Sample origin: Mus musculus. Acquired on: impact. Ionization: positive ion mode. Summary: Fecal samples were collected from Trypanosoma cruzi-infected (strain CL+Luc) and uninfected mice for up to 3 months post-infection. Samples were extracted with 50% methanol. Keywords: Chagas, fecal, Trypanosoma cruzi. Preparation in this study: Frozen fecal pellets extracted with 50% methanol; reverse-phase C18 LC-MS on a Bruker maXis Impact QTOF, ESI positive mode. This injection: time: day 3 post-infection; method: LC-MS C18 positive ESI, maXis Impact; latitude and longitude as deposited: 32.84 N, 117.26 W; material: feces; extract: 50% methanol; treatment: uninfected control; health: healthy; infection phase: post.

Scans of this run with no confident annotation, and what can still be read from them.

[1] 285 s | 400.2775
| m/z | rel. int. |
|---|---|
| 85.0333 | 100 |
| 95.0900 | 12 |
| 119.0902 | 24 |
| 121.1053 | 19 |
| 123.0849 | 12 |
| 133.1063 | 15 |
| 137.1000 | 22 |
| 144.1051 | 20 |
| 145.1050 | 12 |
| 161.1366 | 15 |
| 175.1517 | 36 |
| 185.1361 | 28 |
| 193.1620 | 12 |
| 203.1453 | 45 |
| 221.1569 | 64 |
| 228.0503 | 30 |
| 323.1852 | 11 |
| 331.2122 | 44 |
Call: Not annotated.

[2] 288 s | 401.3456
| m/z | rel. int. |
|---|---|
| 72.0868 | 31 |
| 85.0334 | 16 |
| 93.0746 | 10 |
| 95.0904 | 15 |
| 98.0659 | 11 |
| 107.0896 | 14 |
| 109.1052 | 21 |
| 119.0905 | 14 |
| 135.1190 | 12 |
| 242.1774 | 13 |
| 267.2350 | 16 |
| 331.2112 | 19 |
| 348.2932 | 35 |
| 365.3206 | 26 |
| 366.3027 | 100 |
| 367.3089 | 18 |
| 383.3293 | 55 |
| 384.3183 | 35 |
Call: Precursor loses NH3 to 384.3183.

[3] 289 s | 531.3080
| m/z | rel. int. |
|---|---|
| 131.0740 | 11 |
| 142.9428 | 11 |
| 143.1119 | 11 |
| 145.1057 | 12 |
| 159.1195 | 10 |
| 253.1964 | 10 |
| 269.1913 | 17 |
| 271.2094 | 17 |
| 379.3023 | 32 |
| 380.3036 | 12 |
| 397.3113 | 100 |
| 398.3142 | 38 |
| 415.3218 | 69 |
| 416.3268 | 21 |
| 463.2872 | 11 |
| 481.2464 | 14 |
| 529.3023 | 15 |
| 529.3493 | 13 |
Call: Best ion formula, uncertain: C27H48O8P+. This scan alone may not settle the call. Some main peaks are unassigned, so the spectrum may be mixed.

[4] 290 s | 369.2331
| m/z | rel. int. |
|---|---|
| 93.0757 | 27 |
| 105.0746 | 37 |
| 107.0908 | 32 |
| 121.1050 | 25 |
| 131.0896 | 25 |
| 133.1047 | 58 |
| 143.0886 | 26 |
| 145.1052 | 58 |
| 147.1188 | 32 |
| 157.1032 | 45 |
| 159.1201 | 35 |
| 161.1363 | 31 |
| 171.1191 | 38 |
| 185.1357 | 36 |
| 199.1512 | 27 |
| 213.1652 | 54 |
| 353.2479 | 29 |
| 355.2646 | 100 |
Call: No confident match or formula.

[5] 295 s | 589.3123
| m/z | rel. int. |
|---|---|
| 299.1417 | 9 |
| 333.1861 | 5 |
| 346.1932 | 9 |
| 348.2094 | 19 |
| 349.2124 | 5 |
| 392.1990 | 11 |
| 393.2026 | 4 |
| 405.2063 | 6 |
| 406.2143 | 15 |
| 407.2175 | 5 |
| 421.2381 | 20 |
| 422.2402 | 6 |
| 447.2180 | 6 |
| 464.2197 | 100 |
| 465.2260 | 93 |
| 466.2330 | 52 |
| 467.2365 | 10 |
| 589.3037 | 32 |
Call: Formula candidates: C26H45N4O11+ (score 0.08, explains 94%).

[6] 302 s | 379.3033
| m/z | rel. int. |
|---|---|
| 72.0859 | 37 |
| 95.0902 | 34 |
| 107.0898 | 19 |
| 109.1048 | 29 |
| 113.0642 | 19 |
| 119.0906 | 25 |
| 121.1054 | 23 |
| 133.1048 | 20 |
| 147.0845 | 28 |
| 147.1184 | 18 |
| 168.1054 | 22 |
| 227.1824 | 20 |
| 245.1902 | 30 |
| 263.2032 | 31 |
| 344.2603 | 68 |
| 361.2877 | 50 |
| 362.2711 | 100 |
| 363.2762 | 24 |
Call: No confident match or formula.

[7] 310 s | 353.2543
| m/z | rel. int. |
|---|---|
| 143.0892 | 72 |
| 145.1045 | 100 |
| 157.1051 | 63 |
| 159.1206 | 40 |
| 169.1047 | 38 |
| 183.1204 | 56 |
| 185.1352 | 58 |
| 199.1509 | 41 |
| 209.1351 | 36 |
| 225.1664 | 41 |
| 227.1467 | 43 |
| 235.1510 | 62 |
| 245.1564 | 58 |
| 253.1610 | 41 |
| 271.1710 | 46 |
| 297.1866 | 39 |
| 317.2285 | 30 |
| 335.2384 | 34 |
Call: Formula candidates: C21H37O2S+ (score 0.11, explains 69%).

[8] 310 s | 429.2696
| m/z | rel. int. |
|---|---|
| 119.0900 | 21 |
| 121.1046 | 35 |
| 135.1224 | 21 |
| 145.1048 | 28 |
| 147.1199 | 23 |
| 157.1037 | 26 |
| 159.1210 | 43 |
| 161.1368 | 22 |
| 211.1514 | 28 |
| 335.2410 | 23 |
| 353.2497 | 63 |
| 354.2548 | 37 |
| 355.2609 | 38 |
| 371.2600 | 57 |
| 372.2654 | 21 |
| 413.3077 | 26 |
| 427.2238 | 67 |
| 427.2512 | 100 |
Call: Best ion formula, uncertain: C26H37O5+. This scan alone may not settle the call.

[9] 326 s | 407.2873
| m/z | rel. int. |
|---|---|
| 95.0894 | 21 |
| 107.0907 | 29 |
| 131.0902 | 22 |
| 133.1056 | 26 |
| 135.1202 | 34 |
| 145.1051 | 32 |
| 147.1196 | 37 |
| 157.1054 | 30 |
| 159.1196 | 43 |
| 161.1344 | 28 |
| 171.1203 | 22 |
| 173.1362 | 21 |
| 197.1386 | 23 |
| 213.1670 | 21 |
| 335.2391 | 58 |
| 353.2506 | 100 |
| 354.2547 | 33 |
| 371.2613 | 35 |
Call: Not annotated.

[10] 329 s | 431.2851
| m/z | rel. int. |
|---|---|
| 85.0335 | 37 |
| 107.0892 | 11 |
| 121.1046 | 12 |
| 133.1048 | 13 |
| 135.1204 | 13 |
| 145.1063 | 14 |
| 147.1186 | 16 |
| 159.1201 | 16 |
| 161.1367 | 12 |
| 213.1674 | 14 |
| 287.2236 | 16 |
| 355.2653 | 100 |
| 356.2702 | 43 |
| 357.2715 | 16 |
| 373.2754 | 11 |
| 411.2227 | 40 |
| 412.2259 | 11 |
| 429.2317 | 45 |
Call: No confident match or formula.

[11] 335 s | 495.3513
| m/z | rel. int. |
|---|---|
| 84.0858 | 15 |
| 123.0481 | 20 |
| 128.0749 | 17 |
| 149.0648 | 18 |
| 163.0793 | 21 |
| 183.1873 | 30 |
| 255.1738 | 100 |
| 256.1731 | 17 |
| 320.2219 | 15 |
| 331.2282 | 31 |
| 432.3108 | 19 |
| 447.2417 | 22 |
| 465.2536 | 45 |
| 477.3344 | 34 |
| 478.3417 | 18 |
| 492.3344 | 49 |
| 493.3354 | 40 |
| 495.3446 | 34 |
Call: Unassigned.

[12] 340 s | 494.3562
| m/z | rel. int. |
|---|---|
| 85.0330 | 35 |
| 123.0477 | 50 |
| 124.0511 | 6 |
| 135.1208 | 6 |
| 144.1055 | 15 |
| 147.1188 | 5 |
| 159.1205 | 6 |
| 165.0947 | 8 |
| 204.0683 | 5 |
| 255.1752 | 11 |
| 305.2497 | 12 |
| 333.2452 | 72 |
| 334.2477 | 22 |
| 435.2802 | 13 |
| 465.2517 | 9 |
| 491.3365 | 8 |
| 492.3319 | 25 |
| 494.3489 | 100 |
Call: Precursor loses C3H9N to 435.2802.

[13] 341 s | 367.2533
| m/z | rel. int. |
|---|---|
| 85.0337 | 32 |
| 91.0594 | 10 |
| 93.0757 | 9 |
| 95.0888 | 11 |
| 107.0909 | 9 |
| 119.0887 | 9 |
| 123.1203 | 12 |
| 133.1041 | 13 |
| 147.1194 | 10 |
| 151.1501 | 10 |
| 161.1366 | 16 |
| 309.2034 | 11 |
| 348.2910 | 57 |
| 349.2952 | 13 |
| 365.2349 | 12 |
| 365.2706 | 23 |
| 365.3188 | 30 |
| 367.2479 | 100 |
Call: Unassigned.

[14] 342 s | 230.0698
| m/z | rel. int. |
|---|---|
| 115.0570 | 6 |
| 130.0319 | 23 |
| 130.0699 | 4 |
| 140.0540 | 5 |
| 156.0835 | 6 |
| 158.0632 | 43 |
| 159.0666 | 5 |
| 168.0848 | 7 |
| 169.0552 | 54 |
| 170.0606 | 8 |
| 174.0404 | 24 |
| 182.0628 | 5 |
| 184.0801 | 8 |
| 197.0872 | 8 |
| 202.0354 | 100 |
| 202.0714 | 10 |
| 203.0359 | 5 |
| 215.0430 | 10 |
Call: Formula candidates: C10H16NOS2+ (score 0.16, explains 83%).

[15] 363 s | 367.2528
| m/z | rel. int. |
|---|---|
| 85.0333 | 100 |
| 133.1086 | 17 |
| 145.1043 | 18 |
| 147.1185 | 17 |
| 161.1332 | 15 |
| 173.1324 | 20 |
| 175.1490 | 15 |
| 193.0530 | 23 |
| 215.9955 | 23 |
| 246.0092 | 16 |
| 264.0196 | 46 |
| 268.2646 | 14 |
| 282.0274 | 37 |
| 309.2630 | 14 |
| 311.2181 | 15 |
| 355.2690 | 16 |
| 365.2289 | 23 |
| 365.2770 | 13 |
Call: Best ion formula, uncertain: C21H35O5+. This scan alone may not settle the call.

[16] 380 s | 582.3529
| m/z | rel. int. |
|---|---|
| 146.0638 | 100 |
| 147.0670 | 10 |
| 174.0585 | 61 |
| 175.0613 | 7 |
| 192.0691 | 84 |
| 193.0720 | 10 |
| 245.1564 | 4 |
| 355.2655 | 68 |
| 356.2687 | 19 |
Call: Best ion formula, uncertain: C30H50N3O6S+. What was isolated is the M+2 isotope of that ion.

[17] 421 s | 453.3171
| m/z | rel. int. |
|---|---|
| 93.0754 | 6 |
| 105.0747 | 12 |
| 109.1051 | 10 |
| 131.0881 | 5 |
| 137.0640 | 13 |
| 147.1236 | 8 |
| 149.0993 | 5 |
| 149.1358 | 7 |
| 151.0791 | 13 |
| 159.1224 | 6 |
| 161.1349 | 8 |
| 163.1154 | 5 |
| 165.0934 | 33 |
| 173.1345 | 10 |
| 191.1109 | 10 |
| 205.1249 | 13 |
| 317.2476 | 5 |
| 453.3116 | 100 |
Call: Formula candidates: C25H45N2O3S+ (score 0.17, explains 77%).

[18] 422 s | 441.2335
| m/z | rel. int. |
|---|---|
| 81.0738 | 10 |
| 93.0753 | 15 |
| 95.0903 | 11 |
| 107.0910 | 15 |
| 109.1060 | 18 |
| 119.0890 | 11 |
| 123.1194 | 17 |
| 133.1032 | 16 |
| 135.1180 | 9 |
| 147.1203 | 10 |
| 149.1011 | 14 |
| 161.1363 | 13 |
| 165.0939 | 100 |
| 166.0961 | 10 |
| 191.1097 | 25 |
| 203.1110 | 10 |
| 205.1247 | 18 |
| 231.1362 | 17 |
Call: Formula candidates: C23H37O6S+ (score 0.09, explains 58%).

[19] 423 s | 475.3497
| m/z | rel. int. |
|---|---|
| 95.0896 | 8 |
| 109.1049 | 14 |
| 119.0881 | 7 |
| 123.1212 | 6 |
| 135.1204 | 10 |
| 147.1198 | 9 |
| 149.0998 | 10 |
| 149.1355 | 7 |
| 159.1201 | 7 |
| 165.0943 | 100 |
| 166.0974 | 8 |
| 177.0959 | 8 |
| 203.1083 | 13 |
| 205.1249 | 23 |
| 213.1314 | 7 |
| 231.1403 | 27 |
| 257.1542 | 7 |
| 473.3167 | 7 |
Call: Ion C29H47O5+, likely [M+H]+ of C29H46O5; structure open. Some main peaks are unassigned, so the spectrum may be mixed.

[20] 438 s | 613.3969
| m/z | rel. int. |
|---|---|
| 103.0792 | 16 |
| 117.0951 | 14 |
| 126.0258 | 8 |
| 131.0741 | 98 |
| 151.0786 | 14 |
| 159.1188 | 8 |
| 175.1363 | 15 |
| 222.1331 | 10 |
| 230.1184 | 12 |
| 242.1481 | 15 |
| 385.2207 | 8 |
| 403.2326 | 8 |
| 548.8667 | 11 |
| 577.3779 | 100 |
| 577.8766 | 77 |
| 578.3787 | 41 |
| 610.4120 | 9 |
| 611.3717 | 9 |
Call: Precursor loses 2 H2O to 577.3779.

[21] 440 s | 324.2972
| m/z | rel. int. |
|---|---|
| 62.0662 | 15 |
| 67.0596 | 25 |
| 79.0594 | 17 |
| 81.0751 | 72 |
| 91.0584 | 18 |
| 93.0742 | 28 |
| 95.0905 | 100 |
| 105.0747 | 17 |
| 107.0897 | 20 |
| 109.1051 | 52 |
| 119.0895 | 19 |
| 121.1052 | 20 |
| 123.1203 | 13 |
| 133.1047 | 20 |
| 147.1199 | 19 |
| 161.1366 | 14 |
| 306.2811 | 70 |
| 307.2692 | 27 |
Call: Precursor loses NH3 to 307.2692.

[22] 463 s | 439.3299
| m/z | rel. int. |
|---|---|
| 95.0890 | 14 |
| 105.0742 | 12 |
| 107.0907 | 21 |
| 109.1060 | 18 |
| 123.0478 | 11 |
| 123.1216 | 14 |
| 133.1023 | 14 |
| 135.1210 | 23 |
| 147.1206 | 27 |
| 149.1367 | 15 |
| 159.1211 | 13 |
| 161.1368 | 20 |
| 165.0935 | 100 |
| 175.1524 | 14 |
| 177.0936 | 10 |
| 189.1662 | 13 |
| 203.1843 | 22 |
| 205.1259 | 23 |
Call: Unassigned.

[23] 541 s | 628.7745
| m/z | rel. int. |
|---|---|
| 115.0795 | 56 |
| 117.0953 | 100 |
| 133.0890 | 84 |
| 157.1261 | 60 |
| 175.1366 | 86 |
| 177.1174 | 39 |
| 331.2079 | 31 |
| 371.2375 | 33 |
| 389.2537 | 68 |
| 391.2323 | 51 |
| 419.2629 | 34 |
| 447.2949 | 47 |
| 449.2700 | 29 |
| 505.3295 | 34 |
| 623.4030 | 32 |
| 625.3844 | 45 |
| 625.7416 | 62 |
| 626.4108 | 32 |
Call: Likely siloxane background ion. This scan alone may not settle the call.

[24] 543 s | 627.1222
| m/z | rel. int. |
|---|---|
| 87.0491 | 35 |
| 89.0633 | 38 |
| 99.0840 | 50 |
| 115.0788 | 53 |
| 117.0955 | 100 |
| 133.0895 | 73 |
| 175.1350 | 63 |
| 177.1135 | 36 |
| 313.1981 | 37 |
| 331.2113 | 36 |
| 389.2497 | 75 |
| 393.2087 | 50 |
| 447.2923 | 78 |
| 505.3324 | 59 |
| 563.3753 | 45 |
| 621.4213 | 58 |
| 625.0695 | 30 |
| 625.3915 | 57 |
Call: Likely siloxane background ion. This scan alone may not settle the call.

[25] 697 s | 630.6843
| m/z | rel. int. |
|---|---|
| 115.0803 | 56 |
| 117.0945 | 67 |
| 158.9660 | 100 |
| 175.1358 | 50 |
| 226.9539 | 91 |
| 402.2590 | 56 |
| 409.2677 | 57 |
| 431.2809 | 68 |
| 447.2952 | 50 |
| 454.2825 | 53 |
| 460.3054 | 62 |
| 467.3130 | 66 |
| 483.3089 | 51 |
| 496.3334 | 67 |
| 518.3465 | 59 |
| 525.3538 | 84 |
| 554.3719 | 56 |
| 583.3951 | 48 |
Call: Likely inorganic or metal-containing ion. This scan alone may not settle the call.
